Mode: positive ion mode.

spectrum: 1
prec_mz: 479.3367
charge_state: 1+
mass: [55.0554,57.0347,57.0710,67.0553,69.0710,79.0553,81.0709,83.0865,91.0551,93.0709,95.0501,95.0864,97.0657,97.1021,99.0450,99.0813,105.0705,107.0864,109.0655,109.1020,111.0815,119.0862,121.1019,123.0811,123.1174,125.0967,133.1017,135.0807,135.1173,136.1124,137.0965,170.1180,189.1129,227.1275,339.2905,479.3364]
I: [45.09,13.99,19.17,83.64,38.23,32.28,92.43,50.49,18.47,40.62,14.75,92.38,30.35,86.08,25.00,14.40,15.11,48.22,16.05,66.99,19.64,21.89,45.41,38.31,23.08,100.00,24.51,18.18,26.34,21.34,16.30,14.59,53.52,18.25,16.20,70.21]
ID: Fragments with one fitting formula: 136.1124 C9H14N+, 119.0862 C9H11+, 111.0815 C7H11O+, 109.1020 C8H13+, 109.0655 C7H9O+, 107.0864 C8H11+, 105.0705 C8H9+, 99.0813 C6H11O+, 99.0450 C5H7O2+, 97.1021 C7H13+, 97.0657 C6H9O+, 95.0864 C7H11+, 95.0501 C6H7O+, 93.0709 C7H9+, 91.0551 C7H7+, 83.0865 C6H11+, 81.0709 C6H9+, 79.0553 C6H7+, 69.0710 C5H9+, 67.0553 C5H7+. Possible markers: 91.0551 (benzyl or tropylium). Retention 9.8 min.

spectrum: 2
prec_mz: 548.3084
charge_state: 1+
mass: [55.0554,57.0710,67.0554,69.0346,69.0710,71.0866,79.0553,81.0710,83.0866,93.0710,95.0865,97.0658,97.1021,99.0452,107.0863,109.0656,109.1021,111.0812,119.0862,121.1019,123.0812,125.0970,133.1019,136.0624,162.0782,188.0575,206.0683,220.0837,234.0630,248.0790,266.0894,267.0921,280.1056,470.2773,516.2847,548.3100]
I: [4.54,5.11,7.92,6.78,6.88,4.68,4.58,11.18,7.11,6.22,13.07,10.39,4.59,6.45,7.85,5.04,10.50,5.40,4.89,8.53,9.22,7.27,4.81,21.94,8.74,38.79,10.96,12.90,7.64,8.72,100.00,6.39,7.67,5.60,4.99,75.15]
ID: Fragments with one fitting formula: 162.0782 C7H8N5+, 111.0812 C7H11O+, 109.1021 C8H13+, 109.0656 C7H9O+, 107.0863 C8H11+, 99.0452 C5H7O2+, 97.0658 C6H9O+, 95.0865 C7H11+, 93.0710 C7H9+, 83.0866 C6H11+, 81.0710 C6H9+, 69.0710 C5H9+, 69.0346 C4H5O+, 67.0554 C5H7+. Retention 9.8 min.

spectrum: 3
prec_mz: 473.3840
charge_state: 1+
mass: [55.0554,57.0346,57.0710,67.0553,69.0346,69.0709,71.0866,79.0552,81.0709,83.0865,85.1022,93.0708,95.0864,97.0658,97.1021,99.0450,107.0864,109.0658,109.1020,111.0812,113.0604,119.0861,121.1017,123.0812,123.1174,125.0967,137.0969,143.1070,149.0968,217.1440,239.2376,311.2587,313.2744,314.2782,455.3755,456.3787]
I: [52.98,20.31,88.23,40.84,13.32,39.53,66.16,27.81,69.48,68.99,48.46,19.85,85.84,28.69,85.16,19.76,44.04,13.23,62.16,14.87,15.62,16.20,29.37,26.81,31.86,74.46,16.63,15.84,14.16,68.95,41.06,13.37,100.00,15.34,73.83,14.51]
ion: ["C4H7+","C3H5O+","C4H9+","C5H7+","C4H5O+","C5H9+","C5H11+","C6H7+","C6H9+","C6H11+","C6H13+","C7H9+","C7H11+","C6H9O+","C7H13+","C5H7O2+","C8H11+","C7H9O+","C8H13+","C7H11O+","C6H9O2+","C9H11+",null,null,null,null,null,"C8H15O2+","C10H13O+","C11H21O4+","C16H31O+",null,null,null,"C27H51O5+ loss of H2O",null]
ID: Ion formula C27H53O6+; adduct and structure open. Likely class: Glycerolipids. Estimated probability 1.00. Retention 9.9 min.

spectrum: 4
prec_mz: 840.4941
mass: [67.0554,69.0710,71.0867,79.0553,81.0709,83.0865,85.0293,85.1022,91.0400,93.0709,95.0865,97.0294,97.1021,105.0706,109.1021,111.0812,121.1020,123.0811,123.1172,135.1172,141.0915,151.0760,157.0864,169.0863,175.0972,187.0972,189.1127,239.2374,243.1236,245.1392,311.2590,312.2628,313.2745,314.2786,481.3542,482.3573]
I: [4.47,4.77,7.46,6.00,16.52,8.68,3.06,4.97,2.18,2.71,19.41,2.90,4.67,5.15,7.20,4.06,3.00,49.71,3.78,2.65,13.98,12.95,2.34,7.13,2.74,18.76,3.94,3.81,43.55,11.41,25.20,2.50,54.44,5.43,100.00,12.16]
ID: Fragments with one fitting formula: 109.1021 C8H13+, 105.0706 C8H9+, 95.0865 C7H11+, 83.0865 C6H11+, 81.0709 C6H9+, 79.0553 C6H7+, 71.0867 C5H11+. Retention 9.9 min.

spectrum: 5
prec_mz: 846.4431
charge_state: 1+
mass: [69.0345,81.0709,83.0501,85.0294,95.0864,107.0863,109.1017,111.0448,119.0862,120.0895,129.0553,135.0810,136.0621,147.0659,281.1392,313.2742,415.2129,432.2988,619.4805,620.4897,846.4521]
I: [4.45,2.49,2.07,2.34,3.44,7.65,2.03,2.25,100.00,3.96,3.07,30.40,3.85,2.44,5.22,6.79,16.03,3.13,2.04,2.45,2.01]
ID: Fragments with one fitting formula: 119.0862 C9H11+, 107.0863 C8H11+. Retention 10.0 min.

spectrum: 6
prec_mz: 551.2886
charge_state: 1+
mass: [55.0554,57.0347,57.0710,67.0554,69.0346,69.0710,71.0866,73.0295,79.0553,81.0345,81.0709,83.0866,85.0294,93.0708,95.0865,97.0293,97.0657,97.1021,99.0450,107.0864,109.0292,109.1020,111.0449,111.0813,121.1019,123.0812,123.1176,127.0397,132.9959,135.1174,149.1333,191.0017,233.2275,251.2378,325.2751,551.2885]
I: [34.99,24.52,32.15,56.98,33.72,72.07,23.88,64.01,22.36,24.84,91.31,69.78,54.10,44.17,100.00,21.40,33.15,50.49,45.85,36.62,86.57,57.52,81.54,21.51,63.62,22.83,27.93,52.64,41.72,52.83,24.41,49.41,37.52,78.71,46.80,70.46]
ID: Tentative formulas, best first: C26H47O10S+ 0.10. Fragments with one fitting formula: 149.1333 C11H17+, 127.0397 C6H7O3+, 111.0813 C7H11O+, 111.0449 C6H7O2+, 109.1020 C8H13+, 109.0292 C6H5O2+, 107.0864 C8H11+, 99.0450 C5H7O2+, 97.1021 C7H13+, 97.0657 C6H9O+, 97.0293 C5H5O2+, 95.0865 C7H11+, 93.0708 C7H9+, 85.0294 C4H5O2+, 83.0866 C6H11+, 81.0709 C6H9+, 81.0345 C5H5O+, 79.0553 C6H7+, 73.0295 C3H5O2+, 71.0866 C5H11+, 69.0710 C5H9+, 69.0346 C4H5O+, 67.0554 C5H7+. Retention 10.0 min.

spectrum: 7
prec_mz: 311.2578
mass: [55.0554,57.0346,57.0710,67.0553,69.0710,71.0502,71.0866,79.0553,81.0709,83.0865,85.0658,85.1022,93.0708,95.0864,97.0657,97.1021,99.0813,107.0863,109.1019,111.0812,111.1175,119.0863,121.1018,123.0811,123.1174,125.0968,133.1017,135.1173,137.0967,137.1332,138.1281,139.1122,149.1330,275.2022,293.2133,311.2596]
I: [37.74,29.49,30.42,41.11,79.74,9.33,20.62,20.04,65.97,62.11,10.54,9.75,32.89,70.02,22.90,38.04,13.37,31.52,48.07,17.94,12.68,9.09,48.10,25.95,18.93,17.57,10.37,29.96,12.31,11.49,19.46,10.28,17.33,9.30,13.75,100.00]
ion: ["C4H7+","C3H5O+","C4H9+","C5H7+","C5H9+","C4H7O+","C5H11+","C6H7+","C6H9+","C6H11+","C5H9O+","C6H13+","C7H9+","C7H11+","C6H9O+","C7H13+","C6H11O+","C8H11+","C8H13+","C7H11O+","C8H15+","C9H11+",null,null,null,null,null,null,null,"C10H17+",null,"C9H15O+","C11H17+",null,null,"precursor"]
ID: Tentatively the lipid MG 16:1 (C19H36O4, [M+H-H2O]+). Estimated probability 0.52. Retention 10.0 min.

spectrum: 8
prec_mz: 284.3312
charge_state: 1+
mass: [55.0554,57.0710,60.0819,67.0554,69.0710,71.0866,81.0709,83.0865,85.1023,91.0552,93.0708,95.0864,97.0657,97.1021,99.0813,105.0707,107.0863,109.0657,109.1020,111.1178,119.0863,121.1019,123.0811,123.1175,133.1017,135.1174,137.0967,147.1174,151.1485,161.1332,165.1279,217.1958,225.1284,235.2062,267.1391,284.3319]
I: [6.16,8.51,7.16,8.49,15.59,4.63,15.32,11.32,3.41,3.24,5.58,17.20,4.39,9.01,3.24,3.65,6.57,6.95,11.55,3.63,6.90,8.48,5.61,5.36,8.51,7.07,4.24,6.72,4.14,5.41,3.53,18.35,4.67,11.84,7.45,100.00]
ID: Tentative composition C19H42N+. This spectrum alone may not be enough to confirm it. Retention 10.1 min.

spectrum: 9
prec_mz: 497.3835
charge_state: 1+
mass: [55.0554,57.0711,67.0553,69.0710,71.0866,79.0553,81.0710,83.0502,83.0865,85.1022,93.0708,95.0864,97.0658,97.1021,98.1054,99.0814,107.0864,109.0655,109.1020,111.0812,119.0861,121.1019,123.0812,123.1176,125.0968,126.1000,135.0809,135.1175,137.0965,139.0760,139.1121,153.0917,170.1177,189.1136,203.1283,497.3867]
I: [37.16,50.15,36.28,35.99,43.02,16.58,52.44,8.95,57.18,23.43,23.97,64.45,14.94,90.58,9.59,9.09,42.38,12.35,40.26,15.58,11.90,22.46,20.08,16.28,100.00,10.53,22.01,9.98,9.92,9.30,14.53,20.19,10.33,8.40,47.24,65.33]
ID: Fragments with one fitting formula: 119.0861 C9H11+, 111.0812 C7H11O+, 109.1020 C8H13+, 109.0655 C7H9O+, 107.0864 C8H11+, 99.0814 C6H11O+, 97.1021 C7H13+, 97.0658 C6H9O+, 95.0864 C7H11+, 93.0708 C7H9+, 85.1022 C6H13+, 83.0865 C6H11+, 83.0502 C5H7O+, 81.0710 C6H9+, 79.0553 C6H7+, 71.0866 C5H11+, 69.0710 C5H9+, 67.0553 C5H7+. Retention 10.1 min.

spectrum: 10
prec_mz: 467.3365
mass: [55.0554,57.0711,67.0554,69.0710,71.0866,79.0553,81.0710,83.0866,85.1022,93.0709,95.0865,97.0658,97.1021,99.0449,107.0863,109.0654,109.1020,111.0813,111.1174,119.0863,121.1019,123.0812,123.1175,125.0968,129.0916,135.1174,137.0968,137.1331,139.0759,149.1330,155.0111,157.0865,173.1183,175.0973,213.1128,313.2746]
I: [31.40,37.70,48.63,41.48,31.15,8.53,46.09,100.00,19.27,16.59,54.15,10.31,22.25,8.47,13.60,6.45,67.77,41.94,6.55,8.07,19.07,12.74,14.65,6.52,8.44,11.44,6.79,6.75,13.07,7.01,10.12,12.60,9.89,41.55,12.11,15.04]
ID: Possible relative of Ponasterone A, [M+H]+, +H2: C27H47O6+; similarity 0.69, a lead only. Tentative formulas, best first: C27H47O6+ 0.76. The first would be C27H46O6 as [M+H]+. Under C27H47O6+: fragments: 313.2746 C19H37O3+, 213.1128 C11H17O4+, 175.0973 C8H15O4+, 173.1183 C9H17O3+, 157.0865 C8H13O3+, 149.1330 C11H17+, 139.0759 C8H11O2+, 137.1331 C10H17+, 129.0916 C7H13O2+, 119.0863 C9H11+, 111.1174 C8H15+, 111.0813 C7H11O+, 109.1020 C8H13+, 109.0654 C7H9O+, 107.0863 C8H11+, 99.0449 C5H7O2+, 97.1021 C7H13+, 97.0658 C6H9O+, 95.0865 C7H11+, 93.0709 C7H9+, 85.1022 C6H13+, 83.0866 C6H11+, 81.0710 C6H9+, 79.0553 C6H7+, 71.0866 C5H11+, 69.0710 C5H9+, 67.0554 C5H7+, 57.0711 C4H9+, 55.0554 C4H7+. Retention 10.1 min.

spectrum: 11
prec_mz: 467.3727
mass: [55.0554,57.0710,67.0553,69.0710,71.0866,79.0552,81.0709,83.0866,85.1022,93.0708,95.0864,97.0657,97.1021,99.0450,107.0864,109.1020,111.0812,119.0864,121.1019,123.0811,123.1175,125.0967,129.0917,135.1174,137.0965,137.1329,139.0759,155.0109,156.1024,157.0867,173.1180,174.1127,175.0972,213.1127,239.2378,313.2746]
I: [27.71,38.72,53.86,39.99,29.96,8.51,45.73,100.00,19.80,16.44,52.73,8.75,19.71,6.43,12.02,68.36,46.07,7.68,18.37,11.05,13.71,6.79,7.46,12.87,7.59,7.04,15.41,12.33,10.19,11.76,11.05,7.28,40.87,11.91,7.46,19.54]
ion: ["C4H7+","C4H9+","C5H7+","C5H9+","C5H11+","C6H7+","C6H9+","C6H11+","C6H13+","C7H9+","C7H11+","C6H9O+","C7H13+","C5H7O2+","C8H11+","C8H13+","C7H11O+","C9H11+",null,null,null,null,"C7H13O2+",null,null,"C10H17+","C8H11O2+",null,null,"C8H13O3+","C9H17O3+",null,"C8H15O4+","C11H17O4+","C16H31O+","C19H37O3+"]
ID: Tentative composition C28H51O5+. Estimated probability 0.81. Retention 10.1 min.

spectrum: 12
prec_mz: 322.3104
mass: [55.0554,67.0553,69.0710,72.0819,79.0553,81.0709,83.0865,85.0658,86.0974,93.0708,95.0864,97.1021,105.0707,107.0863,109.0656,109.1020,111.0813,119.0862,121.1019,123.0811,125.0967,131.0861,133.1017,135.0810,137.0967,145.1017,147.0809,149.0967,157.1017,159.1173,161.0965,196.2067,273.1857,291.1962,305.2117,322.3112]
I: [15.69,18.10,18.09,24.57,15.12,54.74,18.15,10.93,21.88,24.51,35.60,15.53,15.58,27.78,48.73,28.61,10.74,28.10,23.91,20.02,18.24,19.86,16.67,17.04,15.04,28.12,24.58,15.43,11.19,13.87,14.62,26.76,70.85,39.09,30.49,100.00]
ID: Fragments with one fitting formula: 119.0862 C9H11+, 111.0813 C7H11O+, 109.1020 C8H13+, 109.0656 C7H9O+, 107.0863 C8H11+, 105.0707 C8H9+, 97.1021 C7H13+, 95.0864 C7H11+, 93.0708 C7H9+, 86.0974 C5H12N+, 85.0658 C5H9O+, 83.0865 C6H11+, 81.0709 C6H9+, 79.0553 C6H7+, 72.0819 C4H10N+, 69.0710 C5H9+, 67.0553 C5H7+. Possible markers: 86.0974 (leucine or isoleucine immonium). Retention 10.2 min.

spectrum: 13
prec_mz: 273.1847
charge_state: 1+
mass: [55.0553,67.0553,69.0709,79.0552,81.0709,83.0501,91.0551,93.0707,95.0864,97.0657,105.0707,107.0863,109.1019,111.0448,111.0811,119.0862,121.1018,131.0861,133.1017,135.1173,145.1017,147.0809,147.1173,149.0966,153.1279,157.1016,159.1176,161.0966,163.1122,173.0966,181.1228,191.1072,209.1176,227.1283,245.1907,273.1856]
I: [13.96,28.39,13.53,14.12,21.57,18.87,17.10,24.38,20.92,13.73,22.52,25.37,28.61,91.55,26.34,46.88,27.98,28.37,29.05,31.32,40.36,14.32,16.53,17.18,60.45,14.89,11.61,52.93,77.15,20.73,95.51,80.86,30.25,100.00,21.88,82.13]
ion: ["C4H7+","C5H7+","C5H9+","C6H7+","C6H9+","C5H7O+","C7H7+","C7H9+","C7H11+","C6H9O+","C8H9+","C8H11+","C8H13+","C6H7O2+","C7H11O+","C9H11+",null,"C10H11+",null,null,"C11H13+","C10H11O+","C11H15+","C10H13O+","C10H17O+","C12H13+","C12H15+","C11H13O+","C11H15O+","C12H13O+","C11H17O2+ loss of C7H8","C12H15O2+ loss of C6H10",null,null,"C17H25O+ loss of CO","precursor"]
ID: Ion formula C18H25O2+; adduct and structure open. Estimated probability 0.97. Retention 10.3 min.

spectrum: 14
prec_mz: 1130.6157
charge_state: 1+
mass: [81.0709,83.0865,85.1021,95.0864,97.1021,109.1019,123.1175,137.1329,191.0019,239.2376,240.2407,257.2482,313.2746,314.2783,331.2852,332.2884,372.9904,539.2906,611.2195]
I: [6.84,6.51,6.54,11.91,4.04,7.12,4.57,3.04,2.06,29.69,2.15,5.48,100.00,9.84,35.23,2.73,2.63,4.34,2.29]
ion: ["C6H9+","C6H11+","C6H13+","C7H11+","C7H13+","C8H13+",null,null,null,"C16H31O+",null,"C16H33O2+","C19H37O3+",null,"C19H39O4+",null,null,null,null]
ID: Tentatively the lipid SQMG 16:0 (C25H48O11S, [2M+NH4]+). Another ion of the same compound would help confirm this. Estimated probability 0.62. Retention 10.3 min.

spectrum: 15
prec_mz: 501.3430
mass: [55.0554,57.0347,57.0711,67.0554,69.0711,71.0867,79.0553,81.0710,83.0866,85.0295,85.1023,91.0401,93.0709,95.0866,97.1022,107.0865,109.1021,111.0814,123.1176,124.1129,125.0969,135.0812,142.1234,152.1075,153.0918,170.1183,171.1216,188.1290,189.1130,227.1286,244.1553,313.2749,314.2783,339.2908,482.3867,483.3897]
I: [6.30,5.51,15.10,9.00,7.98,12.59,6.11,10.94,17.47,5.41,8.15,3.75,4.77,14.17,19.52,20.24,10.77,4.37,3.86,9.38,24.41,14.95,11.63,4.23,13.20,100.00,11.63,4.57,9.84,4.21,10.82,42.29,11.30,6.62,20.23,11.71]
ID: Fragments with one fitting formula: 142.1234 C8H16NO+, 135.0812 C9H11O+, 124.1129 C8H14N+, 109.1021 C8H13+, 107.0865 C8H11+, 97.1022 C7H13+, 95.0866 C7H11+, 85.1023 C6H13+, 85.0295 C4H5O2+, 83.0866 C6H11+, 81.0710 C6H9+, 79.0553 C6H7+, 71.0867 C5H11+. Retention 10.4 min.

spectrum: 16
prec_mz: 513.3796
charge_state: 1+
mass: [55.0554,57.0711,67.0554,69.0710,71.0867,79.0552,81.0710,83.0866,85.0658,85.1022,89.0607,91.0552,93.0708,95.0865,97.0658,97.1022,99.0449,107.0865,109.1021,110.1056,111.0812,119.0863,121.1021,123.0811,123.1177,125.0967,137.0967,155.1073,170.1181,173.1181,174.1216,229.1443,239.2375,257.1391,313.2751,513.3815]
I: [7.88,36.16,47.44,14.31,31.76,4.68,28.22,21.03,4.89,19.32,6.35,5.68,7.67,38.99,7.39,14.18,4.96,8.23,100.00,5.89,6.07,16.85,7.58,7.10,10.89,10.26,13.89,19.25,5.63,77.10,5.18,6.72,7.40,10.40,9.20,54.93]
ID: Fragments with one fitting formula: 119.0863 C9H11+, 111.0812 C7H11O+, 109.1021 C8H13+, 107.0865 C8H11+, 97.1022 C7H13+, 97.0658 C6H9O+, 95.0865 C7H11+, 93.0708 C7H9+, 91.0552 C7H7+, 89.0607 C4H9O2+, 85.1022 C6H13+, 83.0866 C6H11+, 81.0710 C6H9+, 71.0867 C5H11+, 69.0710 C5H9+. Retention 10.4 min.

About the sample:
Listed for the study as a whole: Synechococcus, environmental samples
MS platform: Q Exactive
This injection: material: algal extract; method: Pos mode, MS2
Project: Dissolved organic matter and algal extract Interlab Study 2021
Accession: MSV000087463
